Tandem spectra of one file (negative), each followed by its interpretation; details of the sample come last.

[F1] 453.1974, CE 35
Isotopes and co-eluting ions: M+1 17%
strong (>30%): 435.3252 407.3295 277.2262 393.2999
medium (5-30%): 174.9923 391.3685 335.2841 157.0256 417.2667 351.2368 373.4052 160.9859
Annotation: Tentative composition C19H33O12-. A better scan would help confirm this. Some main peaks are unassigned, so the spectrum may be mixed. Eluted at 2652 s.

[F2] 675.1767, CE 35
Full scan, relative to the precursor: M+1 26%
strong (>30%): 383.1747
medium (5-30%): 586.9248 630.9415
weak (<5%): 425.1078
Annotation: Tentative composition C28H35O19-. This ion alone may not settle the call. Eluted at 2653 s.

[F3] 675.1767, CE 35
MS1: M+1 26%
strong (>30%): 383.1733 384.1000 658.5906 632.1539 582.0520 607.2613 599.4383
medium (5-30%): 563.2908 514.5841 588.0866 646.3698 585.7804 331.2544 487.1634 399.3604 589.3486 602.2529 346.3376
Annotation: Tentative composition C28H35O19-. This ion alone may not settle the call. Some main peaks are unassigned, so the spectrum may be mixed. Eluted at 2653 s.

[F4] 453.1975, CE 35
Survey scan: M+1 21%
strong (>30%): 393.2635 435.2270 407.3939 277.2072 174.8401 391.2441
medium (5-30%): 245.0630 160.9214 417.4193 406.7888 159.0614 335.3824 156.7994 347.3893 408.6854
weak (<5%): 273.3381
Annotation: Tentative composition C19H33O12-. A better scan would help confirm this. Some main peaks are unassigned, so the spectrum may be mixed. Eluted at 2654 s.

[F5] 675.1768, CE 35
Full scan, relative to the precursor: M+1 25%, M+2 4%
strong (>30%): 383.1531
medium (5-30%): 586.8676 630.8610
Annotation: Tentative composition C28H35O19-. This ion alone may not settle the call. Eluted at 2655 s.

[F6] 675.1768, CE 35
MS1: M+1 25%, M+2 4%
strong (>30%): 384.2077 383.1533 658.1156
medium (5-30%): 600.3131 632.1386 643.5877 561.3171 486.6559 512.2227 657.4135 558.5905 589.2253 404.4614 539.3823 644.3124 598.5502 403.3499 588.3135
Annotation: Tentative composition C28H35O19-. This ion alone may not settle the call. Some main peaks are unassigned, so the spectrum may be mixed. Eluted at 2655 s.

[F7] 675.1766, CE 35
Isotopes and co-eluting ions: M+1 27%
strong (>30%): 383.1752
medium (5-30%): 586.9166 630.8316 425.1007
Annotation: Tentative composition C28H35O19-. This ion alone may not settle the call. Eluted at 2657 s.

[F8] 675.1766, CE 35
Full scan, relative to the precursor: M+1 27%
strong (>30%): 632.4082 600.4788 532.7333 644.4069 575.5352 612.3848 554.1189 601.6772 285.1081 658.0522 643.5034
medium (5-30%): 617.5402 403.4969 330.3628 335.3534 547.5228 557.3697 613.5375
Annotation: Tentative composition C28H35O19-. This ion alone may not settle the call. Some main peaks are unassigned, so the spectrum may be mixed. Eluted at 2657 s.

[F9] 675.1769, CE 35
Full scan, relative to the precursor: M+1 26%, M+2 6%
strong (>30%): 383.1347 [C18H23O9-]
medium (5-30%): 587.0281 631.2446
weak (<5%): 425.1416 630.4459
Annotation: Tentative composition C28H35O19-. This ion alone may not settle the call. Eluted at 2659 s.

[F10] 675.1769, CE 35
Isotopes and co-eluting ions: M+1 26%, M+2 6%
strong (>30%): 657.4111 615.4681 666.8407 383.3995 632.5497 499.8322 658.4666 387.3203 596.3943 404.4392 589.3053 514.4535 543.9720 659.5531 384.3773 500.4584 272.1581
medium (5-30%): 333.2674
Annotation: Tentative composition C28H35O19-. This ion alone may not settle the call. Some main peaks are unassigned, so the spectrum may be mixed. Eluted at 2659 s.

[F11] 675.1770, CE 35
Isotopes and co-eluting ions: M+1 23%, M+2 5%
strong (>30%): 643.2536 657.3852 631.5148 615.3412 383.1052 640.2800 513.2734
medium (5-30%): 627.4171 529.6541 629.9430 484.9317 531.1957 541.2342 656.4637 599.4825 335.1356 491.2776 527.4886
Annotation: Tentative composition C28H35O19-. This ion alone may not settle the call. Some main peaks are unassigned, so the spectrum may be mixed. Eluted at 2661 s.

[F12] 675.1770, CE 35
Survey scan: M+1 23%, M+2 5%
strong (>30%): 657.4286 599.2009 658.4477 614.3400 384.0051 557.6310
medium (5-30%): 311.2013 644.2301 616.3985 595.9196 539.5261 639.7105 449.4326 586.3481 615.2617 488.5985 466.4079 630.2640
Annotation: Tentative composition C28H35O19-. This ion alone may not settle the call. Some main peaks are unassigned, so the spectrum may be mixed. Eluted at 2662 s.

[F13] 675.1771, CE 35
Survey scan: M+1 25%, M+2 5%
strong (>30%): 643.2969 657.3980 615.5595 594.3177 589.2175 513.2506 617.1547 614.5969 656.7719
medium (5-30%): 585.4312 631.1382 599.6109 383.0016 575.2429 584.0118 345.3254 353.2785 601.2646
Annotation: Tentative composition C28H35O19-. This ion alone may not settle the call. Some main peaks are unassigned, so the spectrum may be mixed. Eluted at 2663 s.

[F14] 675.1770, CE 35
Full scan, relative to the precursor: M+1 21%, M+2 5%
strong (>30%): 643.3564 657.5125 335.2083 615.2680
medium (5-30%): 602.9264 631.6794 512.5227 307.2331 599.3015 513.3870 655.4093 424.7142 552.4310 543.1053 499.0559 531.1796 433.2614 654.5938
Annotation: Tentative composition C28H35O19-. This ion alone may not settle the call. Some main peaks are unassigned, so the spectrum may be mixed. Eluted at 2665 s.

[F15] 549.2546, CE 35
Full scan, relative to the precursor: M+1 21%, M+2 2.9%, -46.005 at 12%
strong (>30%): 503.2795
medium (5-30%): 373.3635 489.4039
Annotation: Candidate ion formulas, none certain: C33H36F3N2S- (score 0.38, explains 56%). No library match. Eluted at 2674 s.

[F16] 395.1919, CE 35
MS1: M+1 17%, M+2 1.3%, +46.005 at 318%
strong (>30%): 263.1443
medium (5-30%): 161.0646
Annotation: Tentative composition C17H31O10-. A better scan would help confirm this. Some main peaks are unassigned, so the spectrum may be mixed. Eluted at 2675 s.

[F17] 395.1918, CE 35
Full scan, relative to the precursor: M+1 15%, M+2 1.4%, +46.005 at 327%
strong (>30%): 263.1288 [C15H19O4-]
medium (5-30%): 160.9537
Annotation: Tentative composition C17H31O10-. A better scan would help confirm this. Eluted at 2676 s.
Possible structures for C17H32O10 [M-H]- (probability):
- hexyl 6-O-pentopyranosylhexopyranoside, CCCCCCOC1OC(COC2OCC(O)C(O)C2O)C(O)C(O)C1O: 0.21
- CCCCCCOC1OC(COC2OCC(O)(CO)C2O)C(O)C(O)C1O: 0.03
- something else: 0.76

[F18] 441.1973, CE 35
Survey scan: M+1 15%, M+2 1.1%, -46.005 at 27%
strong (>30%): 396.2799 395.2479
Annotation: Tentative composition C18H33O12-. This ion alone may not settle the call. Some main peaks are unassigned, so the spectrum may be mixed. Eluted at 2678 s.

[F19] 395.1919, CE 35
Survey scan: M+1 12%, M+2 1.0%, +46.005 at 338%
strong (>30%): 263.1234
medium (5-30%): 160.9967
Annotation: Tentative composition C17H31O10-. A better scan would help confirm this. Some main peaks are unassigned, so the spectrum may be mixed. Eluted at 2679 s.

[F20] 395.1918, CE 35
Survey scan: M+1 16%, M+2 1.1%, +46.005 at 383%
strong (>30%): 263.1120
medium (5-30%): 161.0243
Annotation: Tentative composition C17H31O10-. A better scan would help confirm this. Eluted at 2681 s.

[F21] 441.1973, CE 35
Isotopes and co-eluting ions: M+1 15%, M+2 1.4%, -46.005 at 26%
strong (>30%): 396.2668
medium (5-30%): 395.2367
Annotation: Tentative composition C18H33O12-. This ion alone may not settle the call. Some main peaks are unassigned, so the spectrum may be mixed. Eluted at 2682 s.

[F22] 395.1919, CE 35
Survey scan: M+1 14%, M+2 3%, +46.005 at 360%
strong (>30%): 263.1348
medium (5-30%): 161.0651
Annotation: Tentative composition C17H31O10-. A better scan would help confirm this. Eluted at 2683 s.

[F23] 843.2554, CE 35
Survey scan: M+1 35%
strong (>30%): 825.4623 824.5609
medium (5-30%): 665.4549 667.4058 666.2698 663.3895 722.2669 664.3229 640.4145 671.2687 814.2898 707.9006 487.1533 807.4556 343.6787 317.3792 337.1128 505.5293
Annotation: Tentative composition C37H47O22-. Some main peaks are unassigned, so the spectrum may be mixed. Eluted at 2693 s.

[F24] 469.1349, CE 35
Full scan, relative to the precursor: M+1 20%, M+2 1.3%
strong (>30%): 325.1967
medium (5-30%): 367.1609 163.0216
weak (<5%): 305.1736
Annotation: Composition C21H25O12-; not identified further. A better scan would help confirm this. Some main peaks are unassigned, so the spectrum may be mixed. Eluted at 2694 s.

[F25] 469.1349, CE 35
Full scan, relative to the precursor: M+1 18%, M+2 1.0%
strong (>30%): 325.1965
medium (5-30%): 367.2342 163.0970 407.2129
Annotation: Composition C21H25O12-; not identified further. A better scan would help confirm this. Some main peaks are unassigned, so the spectrum may be mixed. Eluted at 2695 s.

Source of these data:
Listed for the study as a whole: Petroselinum crispum, blank sample
Mass spectrometer: LTQ-FT (Thermo Fisher Scientific)
Run details: organism: Petroselinum crispum; cultivar: Paramount; tissue: shoot; treatment: cultivation shelf grown
Study: LC-MS analysis of parsley
